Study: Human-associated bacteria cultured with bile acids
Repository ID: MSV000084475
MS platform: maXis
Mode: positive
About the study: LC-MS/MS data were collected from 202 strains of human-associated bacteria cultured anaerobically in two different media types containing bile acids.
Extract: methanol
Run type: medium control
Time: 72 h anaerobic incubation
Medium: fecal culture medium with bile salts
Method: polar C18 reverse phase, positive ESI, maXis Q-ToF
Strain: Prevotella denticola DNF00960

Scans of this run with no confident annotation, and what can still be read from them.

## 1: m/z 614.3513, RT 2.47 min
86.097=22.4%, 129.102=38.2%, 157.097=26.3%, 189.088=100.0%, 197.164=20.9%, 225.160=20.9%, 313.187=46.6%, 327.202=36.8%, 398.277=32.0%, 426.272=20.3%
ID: Ion C27H48N7O9+, likely [M+H]+ of C27H47N7O9; structure open. (p = 0.88).
Peak assignments: 225.160 C12H21N2O2+ | 197.164 C11H21N2O+ | 157.097 C7H13N2O2+ | 129.102 C6H13N2O+ | 86.097 C5H12N+

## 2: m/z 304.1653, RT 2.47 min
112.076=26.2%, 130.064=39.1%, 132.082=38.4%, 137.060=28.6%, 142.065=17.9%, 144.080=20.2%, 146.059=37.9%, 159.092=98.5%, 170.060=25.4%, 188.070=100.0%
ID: Tentatively Val-trp, CC(C)C(N)C(=O)NC(Cc1c[nH]c2ccccc12)C(=O)O or a related isomer (C16H21N3O3, [M+H]+). (p = 0.59).
Possible structures for C16H21N3O3 [M+H]+ (probability): Val-trp, CC(C)C(N)C(=O)NC(Cc1c[nH]c2ccccc12)C(=O)O, p=0.59 | 2-(2-aminopentanoylamino)-3-(1H-indol-3-yl)propanoic acid, CCCC(N)C(=O)NC(Cc1c[nH]c2ccccc12)C(=O)O, p=0.07 | tryptophylvaline, CC(C)C(NC(=O)C(N)Cc1c[nH]c2ccccc12)C(=O)O, p=0.04 | not listed, p=0.30
Peak assignments: 188.070 C11H10NO2+ (loss of C5H12N2O) | 170.060 C11H8NO+ (loss of C5H14N2O2) | 159.092 C10H11N2+ (loss of C6H11NO3) | 146.059 C9H8NO+ (loss of C7H14N2O2) | 144.080 C10H10N+ (loss of C6H12N2O3) | 142.065 C10H8N+ (loss of C6H14N2O3) | 137.060 C8H9O2+ (loss of C8H13N3O) | 132.082 C9H10N+ (loss of C7H12N2O3) | 112.076 C6H10NO+ (loss of C10H12N2O2)

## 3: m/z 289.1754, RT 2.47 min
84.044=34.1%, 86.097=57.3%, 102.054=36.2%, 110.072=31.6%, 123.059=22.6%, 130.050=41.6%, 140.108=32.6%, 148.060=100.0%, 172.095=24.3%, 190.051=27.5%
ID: Ion C13H25N2O5+, likely [M+H]+ of C13H24N2O5; structure open. Class: Carboxylic acids and derivatives. (p = 0.76).
Possible structures for C13H24N2O5 [M+H]+ (probability): 2-(8-aminooctanoylamino)pentanedioic acid, NCCCCCCCC(=O)NC(CCC(=O)O)C(=O)O, p=0.21 | 2-(heptan-2-ylcarbamoylamino)pentanedioic acid, CCCCCC(C)NC(=O)NC(CCC(=O)O)C(=O)O, p=0.05 | NC(=O)CCC(NC(=O)CCCCCCCO)C(=O)O (in silico), p=0.03 | not listed, p=0.71
Peak assignments: 148.060 C5H10NO4+ (loss of C8H15NO) | 130.050 C5H8NO3+ (loss of C8H17NO2) | 102.054 C4H8NO2+ (loss of C9H17NO3) | 86.097 C5H12N+ | 84.044 C4H6NO+

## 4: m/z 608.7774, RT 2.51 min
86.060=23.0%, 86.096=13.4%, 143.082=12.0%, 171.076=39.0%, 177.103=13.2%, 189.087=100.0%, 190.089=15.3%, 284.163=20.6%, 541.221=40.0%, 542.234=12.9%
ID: By mass alone: 171.076 C7H11N2O3+, 86.096 C5H12N+, 86.060 C4H8NO+.

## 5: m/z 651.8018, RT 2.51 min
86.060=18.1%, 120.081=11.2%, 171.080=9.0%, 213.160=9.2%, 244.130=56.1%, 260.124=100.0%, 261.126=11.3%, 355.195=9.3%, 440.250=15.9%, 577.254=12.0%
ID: By mass alone: 120.081 C8H10N+, 86.060 C4H8NO+.

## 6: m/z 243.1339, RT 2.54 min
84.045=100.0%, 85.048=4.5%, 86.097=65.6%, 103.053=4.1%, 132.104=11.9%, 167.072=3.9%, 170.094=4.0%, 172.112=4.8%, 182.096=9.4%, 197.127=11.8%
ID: Ion C11H19N2O4+, likely [M+H]+ of C11H18N2O4; structure open. A better scan would help confirm this. (p = 0.75).
Possible structures for C11H18N2O4 [M+H]+ (probability): Pyroglutamylleucine, CC(C)CC(NC(=O)C1CCC(=O)N1)C(=O)O, p=0.08 | PyroglutamylIsoleucine, CCC(C)C(NC(=O)C1CCC(=O)N1)C(=O)O, p=0.03 | not listed, p=0.89
Peak assignments: 103.053 C8H7+ (loss of C3H12N2O4) | 86.097 C5H12N+ (loss of C6H7NO4) | 84.045 C4H6NO+ (loss of C7H13NO3)

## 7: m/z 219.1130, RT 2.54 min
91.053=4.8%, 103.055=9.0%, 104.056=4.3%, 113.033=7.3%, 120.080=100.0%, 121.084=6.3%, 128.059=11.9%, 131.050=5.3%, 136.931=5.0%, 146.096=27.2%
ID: Ion C12H15N2O2+, likely [M+H]+ of C12H14N2O2; structure open. Class: Carboxylic acids and derivatives. A better scan would help confirm this. (p = 0.92).
Possible structures for C12H14N2O2 [M+H]+ (probability): Cyclo(L-Phe-Ala), CC1NC(=O)C(Cc2ccccc2)NC1=O, p=0.47 | not listed, p=0.53
Peak assignments: 146.096 C10H12N+ (loss of C2H3NO2) | 131.050 C9H7O+ (loss of C3H8N2O) | 120.080 C8H10N+ (loss of C4H5NO2) | 103.055 C8H7+ (loss of C4H8N2O2)

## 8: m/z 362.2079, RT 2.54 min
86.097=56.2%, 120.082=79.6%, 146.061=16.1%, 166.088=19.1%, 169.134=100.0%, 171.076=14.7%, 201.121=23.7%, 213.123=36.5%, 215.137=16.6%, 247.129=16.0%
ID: Ion C19H28N3O4+, likely [M+H]+ of C19H27N3O4; structure open. (p = 0.81).
Possible structures (probability): Pro-Val-Phe, CC(C)C(NC(=O)C1CCCN1)C(=O)NC(Cc1ccccc1)C(=O)O as [M+H]+, p=0.04 | CC=C(N)C(=O)NC(C(=O)NC(Cc1ccccc1)C(=O)O)C(C)CC as [M+H]+ (in silico), p=0.04 | Leu-Thr-Phe, CC(C)CC(N)C(=O)NC(C(=O)NC(Cc1ccccc1)C(=O)O)C(C)O as [M+H-H2O]+, p=0.03 | not listed, p=0.89
Peak assignments: 213.123 C10H17N2O3+ (loss of C9H11NO) | 171.076 C7H11N2O3+ (loss of C12H17NO) | 169.134 C9H17N2O+ (loss of C10H11NO3) | 146.061 C9H8NO+ | 86.097 C5H12N+
